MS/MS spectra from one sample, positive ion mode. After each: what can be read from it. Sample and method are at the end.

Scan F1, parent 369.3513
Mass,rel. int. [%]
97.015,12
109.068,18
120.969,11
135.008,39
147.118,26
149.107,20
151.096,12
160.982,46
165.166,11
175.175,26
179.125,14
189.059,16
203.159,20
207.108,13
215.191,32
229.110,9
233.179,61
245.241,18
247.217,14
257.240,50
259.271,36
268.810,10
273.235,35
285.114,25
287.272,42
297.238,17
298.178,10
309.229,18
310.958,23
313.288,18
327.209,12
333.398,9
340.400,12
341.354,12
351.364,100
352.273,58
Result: Composition C27H45+; not identified further. A better scan would help confirm this. Much of the strong signal is not assigned to this ion. Elutes at 34.8 min.

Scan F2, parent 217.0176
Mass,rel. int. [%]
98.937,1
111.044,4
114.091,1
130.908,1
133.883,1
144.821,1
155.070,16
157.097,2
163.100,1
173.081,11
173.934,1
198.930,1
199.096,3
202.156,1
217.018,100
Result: By mass alone: 111.044 C6H7O2+. Elutes at 35.3 min.

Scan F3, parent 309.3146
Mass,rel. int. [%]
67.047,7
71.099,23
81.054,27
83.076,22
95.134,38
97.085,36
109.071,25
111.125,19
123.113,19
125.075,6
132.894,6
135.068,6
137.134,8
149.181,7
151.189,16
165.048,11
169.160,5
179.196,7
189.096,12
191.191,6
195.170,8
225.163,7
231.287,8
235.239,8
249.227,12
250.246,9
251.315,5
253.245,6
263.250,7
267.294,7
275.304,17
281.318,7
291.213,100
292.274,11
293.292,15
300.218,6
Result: Composition C21H41O+; not identified further. A better scan would help confirm this. Much of the strong signal is not assigned to this ion. Elutes at 34.9 min.

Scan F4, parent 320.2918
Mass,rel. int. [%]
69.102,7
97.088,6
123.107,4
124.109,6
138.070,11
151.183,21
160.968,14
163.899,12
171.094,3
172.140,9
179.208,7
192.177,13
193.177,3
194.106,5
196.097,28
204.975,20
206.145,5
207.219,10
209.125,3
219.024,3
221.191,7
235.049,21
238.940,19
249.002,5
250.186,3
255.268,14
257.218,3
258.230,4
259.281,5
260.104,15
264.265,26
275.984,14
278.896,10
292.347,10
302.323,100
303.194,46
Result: Best ion formula, uncertain: C19H39NNaO+. This ion alone may not settle the call. Much of the strong signal is not assigned to this ion. Elutes at 34.9 min.

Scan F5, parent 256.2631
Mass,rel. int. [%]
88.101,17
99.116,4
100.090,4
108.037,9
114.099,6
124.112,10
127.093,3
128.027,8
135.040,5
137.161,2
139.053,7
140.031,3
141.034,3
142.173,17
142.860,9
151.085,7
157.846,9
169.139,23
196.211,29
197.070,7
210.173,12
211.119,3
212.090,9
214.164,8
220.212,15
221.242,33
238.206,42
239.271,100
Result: Best ion formula, uncertain: C16H34NO+. A better scan would help confirm this. Much of the strong signal is not assigned to this ion. Elutes at 35.2 min.

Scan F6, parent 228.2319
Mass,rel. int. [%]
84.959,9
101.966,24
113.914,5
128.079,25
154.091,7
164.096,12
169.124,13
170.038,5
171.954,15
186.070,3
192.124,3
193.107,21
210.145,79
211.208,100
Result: Best ion formula, uncertain: C14H30NO+. A better scan would help confirm this. Much of the strong signal is not assigned to this ion. Elutes at 35.1 min.

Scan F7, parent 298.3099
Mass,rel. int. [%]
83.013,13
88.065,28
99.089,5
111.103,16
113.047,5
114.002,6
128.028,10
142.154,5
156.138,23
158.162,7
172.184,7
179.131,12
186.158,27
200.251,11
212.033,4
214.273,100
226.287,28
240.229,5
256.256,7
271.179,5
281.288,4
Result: Composition C19H40NO+; not identified further. Elutes at 35.3 min.

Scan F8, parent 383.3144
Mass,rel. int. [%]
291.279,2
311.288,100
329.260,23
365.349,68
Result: Composition C23H43O4+; not identified further. A better scan would help confirm this. Much of the strong signal is not assigned to this ion. Elutes at 35.1 min.

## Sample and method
Source: Homo sapiens
Mass spectrometer: LTQ Orbitrap Velos
Preparation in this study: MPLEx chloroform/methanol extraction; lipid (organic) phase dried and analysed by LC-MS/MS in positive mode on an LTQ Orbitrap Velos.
Material: Calu-3 2B4 cells
Time: 18 hours
Method: lipidomics, positive mode
Treatment: MERS-CoV delta16 mutant infection
Project: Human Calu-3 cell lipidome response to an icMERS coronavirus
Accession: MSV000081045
